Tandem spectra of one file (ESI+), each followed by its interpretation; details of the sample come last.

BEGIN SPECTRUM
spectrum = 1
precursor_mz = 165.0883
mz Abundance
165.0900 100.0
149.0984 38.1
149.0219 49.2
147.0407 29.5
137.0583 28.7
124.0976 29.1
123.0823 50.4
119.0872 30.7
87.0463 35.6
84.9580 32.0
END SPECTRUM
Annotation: Best ion formula, uncertain: C8H14NaO2+. A better scan would help confirm this. Some main peaks are unassigned, so the spectrum may be mixed. Observed at 2.3 min.

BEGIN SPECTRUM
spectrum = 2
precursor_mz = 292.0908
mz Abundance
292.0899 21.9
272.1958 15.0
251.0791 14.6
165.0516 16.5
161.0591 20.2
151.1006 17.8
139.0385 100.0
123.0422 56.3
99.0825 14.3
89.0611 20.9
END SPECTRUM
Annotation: Best ion formula, uncertain: C15H15O6+. The selected precursor is its M+1 isotope peak. Observed at 2.3 min.

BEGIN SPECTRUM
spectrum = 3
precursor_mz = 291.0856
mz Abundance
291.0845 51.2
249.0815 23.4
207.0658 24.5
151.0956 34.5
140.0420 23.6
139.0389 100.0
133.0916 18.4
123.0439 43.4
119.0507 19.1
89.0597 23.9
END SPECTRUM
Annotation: Composition C15H15O6+; not identified further. Some main peaks are unassigned, so the spectrum may be mixed. Observed at 2.3 min.

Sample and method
Listed for the study as a whole: Homo sapiens, environmental samples
Instrument: maXis
Preparation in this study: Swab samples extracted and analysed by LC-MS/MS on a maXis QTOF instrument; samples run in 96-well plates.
This injection: material: house wall surface
Dataset: Amazon skin and environmental samples
Keywords: Amazon, skin, environment
MassIVE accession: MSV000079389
